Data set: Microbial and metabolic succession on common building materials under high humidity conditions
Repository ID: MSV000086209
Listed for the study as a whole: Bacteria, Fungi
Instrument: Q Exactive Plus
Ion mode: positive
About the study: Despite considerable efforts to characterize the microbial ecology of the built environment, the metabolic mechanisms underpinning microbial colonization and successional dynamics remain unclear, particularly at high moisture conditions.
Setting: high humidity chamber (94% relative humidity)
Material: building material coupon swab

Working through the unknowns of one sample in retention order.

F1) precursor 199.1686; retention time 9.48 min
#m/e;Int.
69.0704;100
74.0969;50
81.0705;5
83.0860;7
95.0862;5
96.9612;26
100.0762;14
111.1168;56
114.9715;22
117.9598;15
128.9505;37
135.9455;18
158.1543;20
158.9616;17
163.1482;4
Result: Composition C12H23O2+; not identified further. Some main peaks are unassigned, so the spectrum may be mixed.

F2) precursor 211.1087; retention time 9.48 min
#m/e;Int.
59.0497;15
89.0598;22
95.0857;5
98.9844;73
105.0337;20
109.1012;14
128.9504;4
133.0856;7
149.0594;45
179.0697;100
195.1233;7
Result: Composition C8H20O4P+; not identified further. A better scan would help confirm this. Some main peaks are unassigned, so the spectrum may be mixed.

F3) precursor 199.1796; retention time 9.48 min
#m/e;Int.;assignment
55.0547;5;C4H7+
69.0704;100;C5H9+
74.0968;50;C4H12N+
83.0858;9;C6H11+
96.9611;28;
100.0760;6;C5H10NO+
107.0853;4;C8H11+
111.1167;52;C8H15+
114.9713;19;
117.9594;5;
128.9503;21;
135.9452;19;
158.1540;14;C9H20NO+
158.9611;12;
199.1804;23;precursor
Result: Best ion formula, uncertain: C11H23N2O+. The call may need more than this one scan. Confidence 0.80.

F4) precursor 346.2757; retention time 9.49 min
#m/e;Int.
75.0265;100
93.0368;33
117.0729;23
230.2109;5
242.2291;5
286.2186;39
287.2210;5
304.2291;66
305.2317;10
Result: Ranked ion formulas (unconfirmed): C19H40NO2S+ 0.18. Precursor loses C3H6 to 304.2291.

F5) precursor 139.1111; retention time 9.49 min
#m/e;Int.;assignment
56.9653;20;
69.0341;5;C4H5O+
69.0704;20;C5H9+
79.0546;20;C6H7+
81.0703;5;C6H9+
83.0494;53;C5H7O+
93.0701;35;C7H9+
95.0856;11;C7H11+
97.0650;18;C6H9O+
98.9617;16;
98.9843;100;
112.0390;4;
116.9719;25;
121.0289;4;
121.0390;4;
121.1010;24;C9H13+
122.1044;5;
139.1115;49;precursor
Result: Likely formula C9H14O ([M+H]+, ion C9H15O+). Confidence 0.80.

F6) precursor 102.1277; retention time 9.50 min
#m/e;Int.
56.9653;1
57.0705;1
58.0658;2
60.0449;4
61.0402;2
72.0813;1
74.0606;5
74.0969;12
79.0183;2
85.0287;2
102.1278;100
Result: [M+H]+ of C6H15N, probably Triethylamine, CCN(CC)CC.

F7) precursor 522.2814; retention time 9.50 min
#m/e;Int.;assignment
67.0548;17;C5H7+
69.0705;9;C5H9+
79.0546;5;C6H7+
81.0702;27;C6H9+
83.0858;7;C6H11+
86.0968;10;C5H12N+
88.0397;6;C3H6NO2+
93.0700;7;C7H9+
95.0858;21;C7H11+
97.1013;5;C7H13+
104.1071;47;C5H14NO+
107.0856;8;C8H11+
109.1012;11;C8H13+
119.0853;5;C9H11+
121.1012;7;C9H13+
123.1170;6;C9H15+
133.1009;7;C10H13+
135.1167;5;C10H15+
184.0728;93;C5H15NO4P+
337.2719;100;C21H37O3+
338.2747;12;
Result: Tentatively the lipid LPS 18:2 (C24H44NO9P, [M+H]+). Confidence 0.52.

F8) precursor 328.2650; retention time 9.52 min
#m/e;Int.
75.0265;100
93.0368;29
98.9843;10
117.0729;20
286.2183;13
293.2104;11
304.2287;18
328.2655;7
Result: Ranked ion formulas (unconfirmed): C19H38NOS+ 0.16. Precursor loses C3H6 to 286.2183.

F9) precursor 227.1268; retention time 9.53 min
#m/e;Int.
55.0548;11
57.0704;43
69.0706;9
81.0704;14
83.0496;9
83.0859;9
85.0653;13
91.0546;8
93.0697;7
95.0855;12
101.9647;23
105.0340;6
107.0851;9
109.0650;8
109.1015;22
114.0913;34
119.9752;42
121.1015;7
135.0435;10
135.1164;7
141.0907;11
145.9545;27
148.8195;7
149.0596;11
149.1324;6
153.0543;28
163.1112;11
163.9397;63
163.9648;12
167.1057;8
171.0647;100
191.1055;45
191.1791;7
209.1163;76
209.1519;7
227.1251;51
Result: Precursor loses H2O to 209.1163, 2 H2O to 191.1055, C4H8 to 171.0647, C6H10O4 to 81.0704. By mass alone: 149.1324 C11H17+, 135.1164 C10H15+, 121.1015 C9H13+, 109.1015 C8H13+, 109.0650 C7H9O+, 107.0851 C8H11+, 95.0855 C7H11+, 93.0697 C7H9+, 91.0546 C7H7+, 85.0653 C5H9O+, 83.0859 C6H11+, 83.0496 C5H7O+, 81.0704 C6H9+, 69.0706 C5H9+, 57.0704 C4H9+, 55.0548 C4H7+.

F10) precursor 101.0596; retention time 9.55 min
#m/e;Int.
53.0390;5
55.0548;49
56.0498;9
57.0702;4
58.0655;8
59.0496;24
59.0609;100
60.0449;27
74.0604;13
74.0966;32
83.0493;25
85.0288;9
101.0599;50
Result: Composition C5H9O2+; not identified further.

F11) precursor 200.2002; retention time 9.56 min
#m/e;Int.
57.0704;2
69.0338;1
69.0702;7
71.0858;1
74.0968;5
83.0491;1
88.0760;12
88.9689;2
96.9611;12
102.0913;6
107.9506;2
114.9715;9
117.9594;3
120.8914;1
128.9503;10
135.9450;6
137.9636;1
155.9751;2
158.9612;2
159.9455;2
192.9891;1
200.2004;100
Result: Likely formula C12H25NO ([M+H]+, ion C12H26NO+).

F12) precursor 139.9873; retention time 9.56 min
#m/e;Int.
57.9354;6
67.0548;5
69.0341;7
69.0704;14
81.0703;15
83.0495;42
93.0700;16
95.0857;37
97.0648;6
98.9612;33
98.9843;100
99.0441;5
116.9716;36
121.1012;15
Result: Unknown.

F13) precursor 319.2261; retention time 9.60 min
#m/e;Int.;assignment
75.0265;5;
81.0339;100;C5H5O+
81.0705;6;C6H9+
150.9921;5;
157.0491;24;
255.2091;7;C19H27+
272.2089;26;
273.2182;6;
290.8265;6;
Result: Best ion formula, uncertain: C20H31O3+. Confidence 0.82.
Possible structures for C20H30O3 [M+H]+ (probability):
- CC1CC2OCC3(C)CCCC(C)(C23)C1(O)CCc1ccoc1 8%
- CCC(=O)CC1C(C)(C)CCCC1(C)C(=O)CCc1ccoc1 6%
- none of these 86%

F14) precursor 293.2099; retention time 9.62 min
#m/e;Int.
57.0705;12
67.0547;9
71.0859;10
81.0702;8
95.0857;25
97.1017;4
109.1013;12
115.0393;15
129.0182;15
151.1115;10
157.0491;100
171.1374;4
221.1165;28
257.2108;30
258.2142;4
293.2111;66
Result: Best ion formula, uncertain: C18H29O3+. A better scan would help confirm this.

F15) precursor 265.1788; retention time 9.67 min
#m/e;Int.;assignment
79.0548;4;C6H7+
81.0702;6;C6H9+
83.0495;100;C5H7O+
89.0601;5;
105.0699;5;C8H9+
107.0857;60;C8H11+
109.1016;4;C8H13+
205.1585;30;C14H21O+
Result: Likely formula C16H24O3 ([M+H]+, ion C16H25O3+). Likely class: Prenol lipids. Confidence 0.86.
Possible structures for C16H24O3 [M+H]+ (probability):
- Dehydrojuvabione, COC(=O)C1=CCC(C(C)CC(=O)C=C(C)C)CC1 47%
- CC=C(C)C(=O)C1C(C)=CC(OC(C)=O)CC1(C)C 4%
- none of these 49%

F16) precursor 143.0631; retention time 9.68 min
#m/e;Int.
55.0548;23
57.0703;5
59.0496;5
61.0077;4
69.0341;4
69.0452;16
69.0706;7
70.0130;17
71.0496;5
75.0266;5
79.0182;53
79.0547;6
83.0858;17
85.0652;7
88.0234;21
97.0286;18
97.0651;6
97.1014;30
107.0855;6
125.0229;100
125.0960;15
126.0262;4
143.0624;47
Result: Best ion formula, uncertain: C6H11N2S+. The call may need more than this one scan. Some main peaks are unassigned, so the spectrum may be mixed.
